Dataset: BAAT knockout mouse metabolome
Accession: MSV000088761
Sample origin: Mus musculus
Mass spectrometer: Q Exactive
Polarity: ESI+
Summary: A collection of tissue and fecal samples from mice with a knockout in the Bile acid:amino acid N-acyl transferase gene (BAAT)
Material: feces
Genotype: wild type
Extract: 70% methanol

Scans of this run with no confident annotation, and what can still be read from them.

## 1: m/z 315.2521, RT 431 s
strong (>30%): 279.231 [C18H31O2+ (2 H2O lost)] 121.101 [C9H13+] 109.101 [C8H13+] 95.085 [C7H11+] 93.070 [C7H9+] 81.070 [C6H9+] 69.070 [C5H9+] 67.054 [C5H7+]
medium (5-30%): 261.221 [C18H29O+ (3 H2O lost)] 203.127 [C10H19O4+] 139.112 [C9H15O+] 135.117 [C10H15+] 83.085 [C6H11+] 55.054 [C4H7+]
Which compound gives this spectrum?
Tentatively the lipid FA 18:1;O2 (C18H34O4, [M+H]+).

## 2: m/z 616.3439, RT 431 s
strong (>30%): 286.068 [C8H17NO8P+]
medium (5-30%): 268.058 [C8H15NO7P+] 243.026 [C6H12O8P+] 225.015 [C6H10O7P+] 207.006 [C6H8O6P+] 142.026 [C2H9NO4P+] 127.039 [C6H7O3+] 109.028 [C6H5O2+] 98.984 [H4O4P+] 86.060 [C4H8NO+] 81.033 [C5H5O+] 62.060 [C2H8NO+]
weak (<5%): 616.343 [C27H55NO12P+ (precursor)] 171.005 [C3H8O6P+]
Which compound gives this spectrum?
Tentative composition C27H55NO12P+.

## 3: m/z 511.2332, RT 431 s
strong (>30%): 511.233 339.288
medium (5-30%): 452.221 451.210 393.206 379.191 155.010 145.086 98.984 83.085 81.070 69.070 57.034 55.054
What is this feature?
Mass differences fit C5H8O4 to 379.191. By mass alone: 145.086 C7H13O3+, 83.085 C6H11+, 81.070 C6H9+, 69.070 C5H9+, 57.034 C3H5O+, 55.054 C4H7+. Formula candidates: C24H40NaO8S+, score 0.11.

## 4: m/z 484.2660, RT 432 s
strong (>30%): 299.257 [C18H35O3+] 88.039 [C3H6NO2+]
medium (5-30%): 379.223 [C18H36O6P+] 155.010 [C3H8O5P+] 106.050 [C3H8NO3+] 98.984 [H4O4P+] 95.085 [C7H11+] 85.101 [C6H13+] 81.070 [C6H9+] 71.085 [C5H11+] 69.070 [C5H9+] 60.044 [C2H6NO+] 57.070 [C4H9+] 57.034 [C3H5O+]
Which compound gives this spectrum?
Tentatively the lipid LPS 15:0 (C21H42NO9P, [M+H]+).

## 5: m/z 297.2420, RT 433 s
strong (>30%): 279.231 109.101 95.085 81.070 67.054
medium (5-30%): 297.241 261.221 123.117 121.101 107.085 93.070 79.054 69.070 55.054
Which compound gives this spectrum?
Mass differences fit H2O to 279.231, 2 H2O to 261.221. By mass alone: 123.117 C9H15+, 121.101 C9H13+, 109.101 C8H13+, 107.085 C8H11+, 95.085 C7H11+, 93.070 C7H9+, 81.070 C6H9+, 79.054 C6H7+, 69.070 C5H9+, 67.054 C5H7+, 55.054 C4H7+.

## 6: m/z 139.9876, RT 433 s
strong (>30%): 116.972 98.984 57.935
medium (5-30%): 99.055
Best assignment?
Reads as inorganic or metal-containing ion. A better scan would help confirm this.

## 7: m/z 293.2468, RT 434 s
strong (>30%): 293.246 [C19H33O2+ (precursor)] 275.200 109.101 [C8H13+] 95.085 [C7H11+] 93.070 [C7H9+] 81.070 [C6H9+] 67.054 [C5H7+]
medium (5-30%): 123.117 [C9H15+] 121.101 [C9H13+] 107.085 [C8H11+] 83.085 [C6H11+] 79.054 [C6H7+] 69.070 [C5H9+] 55.054 [C4H7+]
Annotation?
Tentatively the lipid FA 18:3 methyl ester (C19H32O2, [M+H]+).

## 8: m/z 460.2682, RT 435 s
strong (>30%): 119.085 [C9H11+]
medium (5-30%): 415.209 [C24H31O6+ (C2H7N lost)] 135.080 [C9H11O+] 107.085 [C8H11+] 69.034 [C4H5O+]
weak (<5%): 281.140 105.070 [C8H9+]
What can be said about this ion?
Tentative composition C26H38NO6+. A better scan would help confirm this.
